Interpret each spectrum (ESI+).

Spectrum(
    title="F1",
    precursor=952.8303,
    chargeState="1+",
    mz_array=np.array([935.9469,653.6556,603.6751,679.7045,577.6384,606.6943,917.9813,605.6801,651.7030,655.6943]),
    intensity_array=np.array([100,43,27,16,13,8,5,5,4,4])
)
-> Tentative composition C61H110NO6+. This scan alone may not settle the call. Some main peaks are unassigned, so the spectrum may be mixed. Eluted at 1681 s.

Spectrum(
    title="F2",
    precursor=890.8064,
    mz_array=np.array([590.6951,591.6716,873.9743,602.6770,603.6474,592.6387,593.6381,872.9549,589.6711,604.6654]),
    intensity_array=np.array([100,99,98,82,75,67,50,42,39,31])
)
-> The ion is C56H106NO6+. What was isolated is the M+2 isotope of that ion. Eluted at 1682 s.

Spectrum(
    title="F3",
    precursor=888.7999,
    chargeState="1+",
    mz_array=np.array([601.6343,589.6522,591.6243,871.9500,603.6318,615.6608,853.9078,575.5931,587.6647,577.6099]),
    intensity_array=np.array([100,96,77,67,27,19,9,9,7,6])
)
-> Tentative composition C56H106NO6+. Eluted at 1686 s.

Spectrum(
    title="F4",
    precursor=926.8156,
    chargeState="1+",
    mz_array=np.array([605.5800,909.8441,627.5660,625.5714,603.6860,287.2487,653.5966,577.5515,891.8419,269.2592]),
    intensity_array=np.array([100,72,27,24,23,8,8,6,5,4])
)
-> The ion is C59H108NO6+. This scan alone may not settle the call. Eluted at 1687 s.

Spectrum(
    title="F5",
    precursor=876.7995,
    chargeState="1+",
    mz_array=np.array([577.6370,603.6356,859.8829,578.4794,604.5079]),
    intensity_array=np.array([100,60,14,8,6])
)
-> The ion is C55H106NO6+. This scan alone may not settle the call. Eluted at 1690 s.

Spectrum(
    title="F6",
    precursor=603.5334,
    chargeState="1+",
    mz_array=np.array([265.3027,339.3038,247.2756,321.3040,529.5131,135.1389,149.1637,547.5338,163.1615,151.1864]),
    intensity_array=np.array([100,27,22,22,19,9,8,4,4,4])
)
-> Tentative composition C39H71O4+. Eluted at 1692 s.

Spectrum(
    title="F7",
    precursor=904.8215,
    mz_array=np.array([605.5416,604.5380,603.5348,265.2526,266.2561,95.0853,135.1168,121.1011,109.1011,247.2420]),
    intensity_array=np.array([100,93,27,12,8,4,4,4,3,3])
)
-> The ion is C57H108NO6+. What was isolated is the M+2 isotope of that ion. Eluted at 1692 s.

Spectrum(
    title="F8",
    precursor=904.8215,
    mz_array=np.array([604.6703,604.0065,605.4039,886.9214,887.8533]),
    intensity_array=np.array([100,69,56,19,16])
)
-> Tentative composition C57H108NO6+. What was isolated is the M+2 isotope of that ion. Eluted at 1692 s.

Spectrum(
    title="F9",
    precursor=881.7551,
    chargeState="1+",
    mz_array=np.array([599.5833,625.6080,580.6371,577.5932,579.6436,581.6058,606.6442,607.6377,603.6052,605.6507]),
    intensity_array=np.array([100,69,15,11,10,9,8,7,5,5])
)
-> The ion is C55H102NaO6+. This scan alone may not settle the call. Eluted at 1694 s.

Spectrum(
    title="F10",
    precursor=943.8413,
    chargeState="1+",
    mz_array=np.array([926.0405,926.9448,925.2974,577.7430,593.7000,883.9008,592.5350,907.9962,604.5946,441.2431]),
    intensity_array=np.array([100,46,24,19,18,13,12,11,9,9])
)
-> Tentative composition C59H111N2O6+. This ion alone may not settle the call. Eluted at 1694 s.

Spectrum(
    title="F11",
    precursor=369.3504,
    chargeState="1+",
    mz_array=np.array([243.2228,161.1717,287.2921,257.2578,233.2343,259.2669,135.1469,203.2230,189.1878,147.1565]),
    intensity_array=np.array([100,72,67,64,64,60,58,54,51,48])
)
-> The ion is C27H45+. This scan alone may not settle the call. Some main peaks are unassigned, so the spectrum may be mixed. Eluted at 1696 s.

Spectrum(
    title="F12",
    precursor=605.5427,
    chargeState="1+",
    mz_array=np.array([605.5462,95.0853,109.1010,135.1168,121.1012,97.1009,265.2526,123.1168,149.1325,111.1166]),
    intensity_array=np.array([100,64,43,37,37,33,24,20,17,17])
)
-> Fragments with one fitting formula: 135.1168 C10H15+, 121.1012 C9H13+, 109.1010 C8H13+, 97.1009 C7H13+, 95.0853 C7H11+. Eluted at 1698 s.

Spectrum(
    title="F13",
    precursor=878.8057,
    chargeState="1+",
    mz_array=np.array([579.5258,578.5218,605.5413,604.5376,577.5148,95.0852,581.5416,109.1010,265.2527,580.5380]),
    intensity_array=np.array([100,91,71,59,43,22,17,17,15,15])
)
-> Tentative composition C55H106NO6+. What was isolated is the M+2 isotope of that ion. Eluted at 1701 s.

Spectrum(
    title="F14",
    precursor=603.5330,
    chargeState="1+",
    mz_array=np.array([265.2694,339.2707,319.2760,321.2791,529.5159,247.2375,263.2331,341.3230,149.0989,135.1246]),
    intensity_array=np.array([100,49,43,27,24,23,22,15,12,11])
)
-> Tentative composition C39H71O4+. This scan alone may not settle the call. Eluted at 1702 s.

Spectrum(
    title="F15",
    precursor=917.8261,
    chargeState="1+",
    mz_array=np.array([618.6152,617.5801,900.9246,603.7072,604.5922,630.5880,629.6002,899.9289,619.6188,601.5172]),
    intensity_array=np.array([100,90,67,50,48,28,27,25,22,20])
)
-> Tentative composition C57H109N2O6+. This ion alone may not settle the call. Eluted at 1703 s.

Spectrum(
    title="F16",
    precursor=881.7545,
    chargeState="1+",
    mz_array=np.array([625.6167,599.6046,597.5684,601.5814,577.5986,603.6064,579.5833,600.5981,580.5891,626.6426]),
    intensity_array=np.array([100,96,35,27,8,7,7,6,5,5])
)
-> The ion is C55H102NaO6+. This scan alone may not settle the call. Eluted at 1704 s.

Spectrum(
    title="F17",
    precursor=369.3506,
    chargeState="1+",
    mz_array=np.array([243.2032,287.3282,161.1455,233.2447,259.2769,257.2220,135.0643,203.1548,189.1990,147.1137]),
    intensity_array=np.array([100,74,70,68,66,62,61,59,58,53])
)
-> Tentative composition C27H45+. This scan alone may not settle the call. Some main peaks are unassigned, so the spectrum may be mixed. Eluted at 1706 s.

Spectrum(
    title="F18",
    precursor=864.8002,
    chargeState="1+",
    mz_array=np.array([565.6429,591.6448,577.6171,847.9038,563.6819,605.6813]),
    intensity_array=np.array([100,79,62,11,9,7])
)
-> Tentative composition C54H106NO6+. This scan alone may not settle the call. Confidence 0.84. Eluted at 1706 s.

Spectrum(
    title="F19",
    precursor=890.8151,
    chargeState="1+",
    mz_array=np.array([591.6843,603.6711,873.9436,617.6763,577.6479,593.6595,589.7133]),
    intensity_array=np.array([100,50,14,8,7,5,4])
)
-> The ion is C56H108NO6+. This scan alone may not settle the call. Eluted at 1706 s.

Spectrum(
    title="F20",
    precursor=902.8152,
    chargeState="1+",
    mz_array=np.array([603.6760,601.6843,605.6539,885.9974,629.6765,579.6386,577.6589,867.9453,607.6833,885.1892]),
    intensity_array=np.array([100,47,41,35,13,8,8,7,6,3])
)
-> Tentative composition C57H108NO6+. Eluted at 1711 s.

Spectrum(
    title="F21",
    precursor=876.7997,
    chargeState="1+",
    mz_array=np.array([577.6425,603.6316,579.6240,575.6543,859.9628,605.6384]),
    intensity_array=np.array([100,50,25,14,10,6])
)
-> Tentative composition C55H106NO6+. This scan alone may not settle the call. Some main peaks are unassigned, so the spectrum may be mixed. Eluted at 1711 s.

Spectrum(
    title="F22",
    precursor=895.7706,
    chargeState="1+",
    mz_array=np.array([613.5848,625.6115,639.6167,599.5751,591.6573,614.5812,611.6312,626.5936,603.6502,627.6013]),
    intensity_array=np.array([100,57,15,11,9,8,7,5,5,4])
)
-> The ion is C56H104NaO6+. This scan alone may not settle the call. Eluted at 1711 s.

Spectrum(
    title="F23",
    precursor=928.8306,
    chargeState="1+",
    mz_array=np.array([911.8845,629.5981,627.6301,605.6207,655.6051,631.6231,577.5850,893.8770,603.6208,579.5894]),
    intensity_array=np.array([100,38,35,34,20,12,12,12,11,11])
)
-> Tentative composition C59H110NO6+. Eluted at 1711 s.

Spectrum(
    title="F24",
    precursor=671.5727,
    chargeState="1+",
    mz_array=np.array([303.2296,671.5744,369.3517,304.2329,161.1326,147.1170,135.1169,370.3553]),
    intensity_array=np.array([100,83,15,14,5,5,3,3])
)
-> Main product ions: 369.3517 C27H45+, 303.2296 C18H32NaO2+, 161.1326 C12H17+. A weak lead: CE 18:2, C45H76O2, [M+Na]+. Confidence 0.57. Eluted at 1713 s.

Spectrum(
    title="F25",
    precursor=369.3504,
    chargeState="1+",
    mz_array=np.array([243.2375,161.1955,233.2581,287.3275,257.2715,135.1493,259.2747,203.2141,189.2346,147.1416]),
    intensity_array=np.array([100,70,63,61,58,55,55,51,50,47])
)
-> The ion is C27H45+. This scan alone may not settle the call. Some main peaks are unassigned, so the spectrum may be mixed. Eluted at 1715 s.

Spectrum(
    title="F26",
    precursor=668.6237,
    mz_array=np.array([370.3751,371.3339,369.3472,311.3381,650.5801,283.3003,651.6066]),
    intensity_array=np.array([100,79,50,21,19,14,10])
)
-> Tentative composition C45H80NO2+. What was isolated is the M+2 isotope of that ion. Eluted at 1715 s.

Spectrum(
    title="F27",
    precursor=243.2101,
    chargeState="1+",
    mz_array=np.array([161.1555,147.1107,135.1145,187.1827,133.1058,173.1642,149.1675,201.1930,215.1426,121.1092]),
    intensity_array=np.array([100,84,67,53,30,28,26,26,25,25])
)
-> The ion is C18H27+. This scan alone may not settle the call. Some main peaks are unassigned, so the spectrum may be mixed. Eluted at 1717 s.

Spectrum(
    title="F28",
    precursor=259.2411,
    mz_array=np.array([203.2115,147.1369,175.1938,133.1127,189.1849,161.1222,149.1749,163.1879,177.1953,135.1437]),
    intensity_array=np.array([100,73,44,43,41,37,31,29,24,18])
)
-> The ion is C19H31+. This scan alone may not settle the call. Some main peaks are unassigned, so the spectrum may be mixed. Eluted at 1719 s.

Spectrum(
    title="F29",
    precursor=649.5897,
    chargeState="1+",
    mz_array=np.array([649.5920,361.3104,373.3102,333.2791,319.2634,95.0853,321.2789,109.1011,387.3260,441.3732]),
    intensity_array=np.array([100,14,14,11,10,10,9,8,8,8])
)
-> A weak lead: CE 18:2, C45H76O2, [M+H]+. Confidence 0.51. Eluted at 1720 s.

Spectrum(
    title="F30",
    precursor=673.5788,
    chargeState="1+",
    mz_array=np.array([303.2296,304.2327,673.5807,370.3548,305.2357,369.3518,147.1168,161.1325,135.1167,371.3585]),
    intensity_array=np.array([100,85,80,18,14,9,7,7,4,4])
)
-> The ion is C45H76NaO2+. What was isolated is the M+2 isotope of that ion. Eluted at 1724 s.

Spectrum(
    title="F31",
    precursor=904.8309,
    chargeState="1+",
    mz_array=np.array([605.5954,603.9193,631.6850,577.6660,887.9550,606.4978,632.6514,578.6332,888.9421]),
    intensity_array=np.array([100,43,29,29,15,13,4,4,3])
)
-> Tentative composition C57H110NO6+. Eluted at 1725 s.

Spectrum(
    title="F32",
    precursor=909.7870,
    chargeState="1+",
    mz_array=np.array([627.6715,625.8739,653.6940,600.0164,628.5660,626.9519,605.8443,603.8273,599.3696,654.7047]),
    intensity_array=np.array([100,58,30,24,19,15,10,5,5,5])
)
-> The ion is C57H106NaO6+. This scan alone may not settle the call. Eluted at 1726 s.

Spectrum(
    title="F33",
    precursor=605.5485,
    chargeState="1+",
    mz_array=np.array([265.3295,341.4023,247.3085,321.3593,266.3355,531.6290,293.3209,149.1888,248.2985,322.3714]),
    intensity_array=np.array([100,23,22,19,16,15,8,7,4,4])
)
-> The ion is C39H73O4+. This scan alone may not settle the call. Eluted at 1728 s.

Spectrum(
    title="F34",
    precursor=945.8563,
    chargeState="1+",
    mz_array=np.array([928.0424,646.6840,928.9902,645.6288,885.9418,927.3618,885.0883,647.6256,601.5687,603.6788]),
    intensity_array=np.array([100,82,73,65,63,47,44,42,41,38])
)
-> Tentative composition C59H113N2O6+. This ion alone may not settle the call. Eluted at 1728 s.

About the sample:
Mass spectrometer: LTQ Velos ETD
Method: LC-MS/MS lipidomics positive mode
Run type: pooled QC
Project: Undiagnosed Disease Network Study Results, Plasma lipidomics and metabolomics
